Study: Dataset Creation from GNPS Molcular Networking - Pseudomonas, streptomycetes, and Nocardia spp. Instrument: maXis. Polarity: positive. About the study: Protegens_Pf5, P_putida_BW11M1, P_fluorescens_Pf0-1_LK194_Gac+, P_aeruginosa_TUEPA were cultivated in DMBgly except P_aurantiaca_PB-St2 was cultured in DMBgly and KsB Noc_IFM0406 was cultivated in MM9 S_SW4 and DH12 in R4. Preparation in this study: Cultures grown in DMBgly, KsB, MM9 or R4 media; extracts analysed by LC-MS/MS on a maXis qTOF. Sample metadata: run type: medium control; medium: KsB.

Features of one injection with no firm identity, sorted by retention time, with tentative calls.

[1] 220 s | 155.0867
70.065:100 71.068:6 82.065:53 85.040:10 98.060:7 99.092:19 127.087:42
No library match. No formula scored well.

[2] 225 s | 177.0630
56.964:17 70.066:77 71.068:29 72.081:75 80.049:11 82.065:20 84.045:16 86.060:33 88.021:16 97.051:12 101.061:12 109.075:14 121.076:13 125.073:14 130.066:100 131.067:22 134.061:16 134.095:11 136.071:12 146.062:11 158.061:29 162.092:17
Composition C7H10N2NaO2+; not identified further. This ion alone may not settle the call.

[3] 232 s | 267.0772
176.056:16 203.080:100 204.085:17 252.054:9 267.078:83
Best ion formula, uncertain: C10H16N2NaO3S+.
Possible structures for C10H16N2O3S [M+Na]+ (probability): Cyclo(L-Pro-OMet), C[S+]([O-])CCC1NC(=O)C2CCCN2C1=O (29%); not listed (71%)

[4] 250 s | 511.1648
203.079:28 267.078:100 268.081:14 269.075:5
Best ion formula, uncertain: C20H32N4NaO6S2+. Likely class: Carboxylic acids and derivatives.

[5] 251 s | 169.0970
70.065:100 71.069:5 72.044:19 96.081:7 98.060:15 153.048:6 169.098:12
[M+H]+ of C8H12N2O2; a weak lead is Cyclo(-Ala-Pro), CC1N=C(O)C2CCCN2C1=O or something close to it. Likely class: Carboxylic acids and derivatives.
Possible structures for C8H12N2O2 [M+H]+ (probability): Cyclo(-Ala-Pro), CC1N=C(O)C2CCCN2C1=O (40%); not listed (60%)

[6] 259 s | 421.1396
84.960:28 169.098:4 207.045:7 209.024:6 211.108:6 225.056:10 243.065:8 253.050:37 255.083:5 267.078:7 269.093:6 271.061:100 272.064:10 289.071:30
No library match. Formula candidates: C18H26N2NaO6S+ (score 0.10, explains 100%).

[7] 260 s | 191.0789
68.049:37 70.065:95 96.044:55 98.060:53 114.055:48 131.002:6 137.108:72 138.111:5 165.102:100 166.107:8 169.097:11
Fragments: 96.044 C5H6NO+, 70.065 C4H8N+. Best ion formula, uncertain: C8H12N2NaO2+.

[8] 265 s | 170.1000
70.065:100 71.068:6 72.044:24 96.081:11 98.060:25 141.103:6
Tentatively Cyclo(-Ala-Pro), CC1N=C(O)C2CCCN2C1=O (C8H12N2O2, [M+H]+). Likely class: Carboxylic acids and derivatives. What was isolated is the M+1 isotope of that ion.

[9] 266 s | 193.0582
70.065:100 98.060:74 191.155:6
Best ion formula, uncertain: C7H10N2NaO3+. This ion alone may not settle the call.

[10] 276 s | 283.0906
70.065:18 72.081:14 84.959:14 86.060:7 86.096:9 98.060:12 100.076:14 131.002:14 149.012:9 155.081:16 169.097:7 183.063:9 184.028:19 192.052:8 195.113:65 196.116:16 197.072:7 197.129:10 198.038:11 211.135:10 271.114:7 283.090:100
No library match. No formula scored well. By mass alone: 100.076 C5H10NO+, 72.081 C4H10N+, 70.065 C4H8N+. Often a marker: 70.065 (proline immonium); isomers are possible.

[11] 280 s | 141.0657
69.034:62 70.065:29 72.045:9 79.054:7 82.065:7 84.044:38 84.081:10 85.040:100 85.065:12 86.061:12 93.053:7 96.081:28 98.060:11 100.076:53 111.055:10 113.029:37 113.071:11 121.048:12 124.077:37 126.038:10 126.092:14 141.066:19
Assigned ions: 85.040 C3H5N2O+, 84.044 C4H6NO+, 70.065 C4H8N+, 69.034 C4H5O+. Likely formula C6H8N2O2 ([M+H]+, ion C6H9N2O2+).

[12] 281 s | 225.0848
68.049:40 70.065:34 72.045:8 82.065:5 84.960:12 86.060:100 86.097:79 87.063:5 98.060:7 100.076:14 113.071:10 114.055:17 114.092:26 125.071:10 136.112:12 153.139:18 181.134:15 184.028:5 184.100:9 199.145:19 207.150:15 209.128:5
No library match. No formula scored well. By mass alone: 86.097 C5H12N+, 86.060 C4H8NO+, 68.049 C4H6N+. Often a marker: 86.097 (leucine or isoleucine immonium); isomers are possible.

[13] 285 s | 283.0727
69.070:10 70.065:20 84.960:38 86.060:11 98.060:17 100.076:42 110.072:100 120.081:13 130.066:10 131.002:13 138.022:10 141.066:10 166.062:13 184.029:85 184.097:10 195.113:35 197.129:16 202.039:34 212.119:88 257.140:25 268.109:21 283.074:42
Likely formula C10H16N2O4S ([M+Na]+, ion C10H16N2NaO4S+). This ion alone may not settle the call.

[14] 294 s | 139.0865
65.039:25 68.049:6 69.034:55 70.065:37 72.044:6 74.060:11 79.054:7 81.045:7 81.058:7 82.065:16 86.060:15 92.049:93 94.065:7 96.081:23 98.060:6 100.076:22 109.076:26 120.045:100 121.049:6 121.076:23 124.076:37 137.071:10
Peaks explained: 109.076 C6H9N2+, 96.081 C6H10N+, 92.049 C6H6N+, 70.065 C4H8N+, 69.034 C4H5O+, 65.039 C5H5+. Likely formula C7H10N2O ([M+H]+, ion C7H11N2O+).
Possible structures for C7H10N2O [M+H]+ (probability): 2-(3-methylpyrazin-2-yl)ethanol, Cc1nccnc1CCO (8%); 2-(6-methylpyrazin-2-yl)ethanol, Cc1cncc(CCO)n1 (3%); not listed (89%)

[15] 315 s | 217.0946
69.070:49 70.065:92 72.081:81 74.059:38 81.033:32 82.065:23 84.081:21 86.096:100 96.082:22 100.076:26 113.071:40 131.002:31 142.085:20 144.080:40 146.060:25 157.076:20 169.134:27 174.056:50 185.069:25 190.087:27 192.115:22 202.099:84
[M+Na]+ of C10H14N2O2; a weak lead is O=C1C2CCCN2C(=O)C2CCCN12 or something close to it. This ion alone may not settle the call.

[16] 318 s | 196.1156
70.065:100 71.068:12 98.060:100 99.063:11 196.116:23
[M+H]+ of C10H14N2O2; a weak lead is O=C1C2CCCN2C(=O)C2CCCN12 or something close to it. What was isolated is the M+1 isotope of that ion.

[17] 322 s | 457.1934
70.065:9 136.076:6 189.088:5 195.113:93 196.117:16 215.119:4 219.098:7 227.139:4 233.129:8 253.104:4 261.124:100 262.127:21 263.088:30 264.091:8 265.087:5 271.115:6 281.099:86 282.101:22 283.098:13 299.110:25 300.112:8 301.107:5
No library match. Formula candidates: C19H29N4O9+ (score 0.09, explains 100%). By mass alone: 70.065 C4H8N+.

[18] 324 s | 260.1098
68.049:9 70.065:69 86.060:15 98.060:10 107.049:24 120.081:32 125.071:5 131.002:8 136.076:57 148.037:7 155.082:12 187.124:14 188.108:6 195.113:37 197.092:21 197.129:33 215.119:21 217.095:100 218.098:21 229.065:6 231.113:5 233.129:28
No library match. No formula scored well. By mass alone: 136.076 C8H10NO+, 120.081 C8H10N+, 70.065 C4H8N+. Often a marker: 136.076 (tyrosine immonium), 120.081 (phenylalanine immonium), 70.065 (proline immonium); isomers are possible.

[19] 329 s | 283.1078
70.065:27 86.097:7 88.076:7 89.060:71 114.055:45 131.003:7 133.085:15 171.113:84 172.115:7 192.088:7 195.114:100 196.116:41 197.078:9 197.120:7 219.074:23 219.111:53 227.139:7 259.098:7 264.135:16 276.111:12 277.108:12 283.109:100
Best ion formula, uncertain: C16H15N2O3+. The call may need more than this one scan.

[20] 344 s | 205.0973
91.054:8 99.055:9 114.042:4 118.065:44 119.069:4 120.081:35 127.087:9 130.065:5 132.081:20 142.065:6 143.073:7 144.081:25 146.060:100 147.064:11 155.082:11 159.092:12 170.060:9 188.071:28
Peaks explained: 188.071 C11H10NO2+, 146.060 C9H8NO+, 120.081 C8H10N+, 118.065 C8H8N+. Likely formula C11H12N2O2 ([M+H]+, ion C11H13N2O2+). Likely class: Indoles and derivatives.
Possible structures for C11H12N2O2 [M+H]+ (probability): Tryptophan, NC(Cc1c[nH]c2ccccc12)C(=O)O (30%); not listed (70%)

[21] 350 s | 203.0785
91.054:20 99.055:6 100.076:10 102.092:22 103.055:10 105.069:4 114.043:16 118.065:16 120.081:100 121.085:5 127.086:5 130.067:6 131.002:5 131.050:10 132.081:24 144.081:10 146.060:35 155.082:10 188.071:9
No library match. No formula scored well. By mass alone: 132.081 C9H10N+, 120.081 C8H10N+, 91.054 C7H7+. Often a marker: 120.081 (phenylalanine immonium), 91.054 (benzyl or tropylium); isomers are possible.

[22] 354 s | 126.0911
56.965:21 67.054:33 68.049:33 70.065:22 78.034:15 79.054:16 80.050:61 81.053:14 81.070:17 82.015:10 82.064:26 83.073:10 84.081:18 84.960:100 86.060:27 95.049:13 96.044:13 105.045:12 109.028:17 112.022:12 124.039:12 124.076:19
Assigned ions: 86.060 C4H8NO+, 80.050 C5H6N+, 68.049 C4H6N+, 67.054 C5H7+. Likely formula C7H11NO ([M+H]+, ion C7H12NO+).
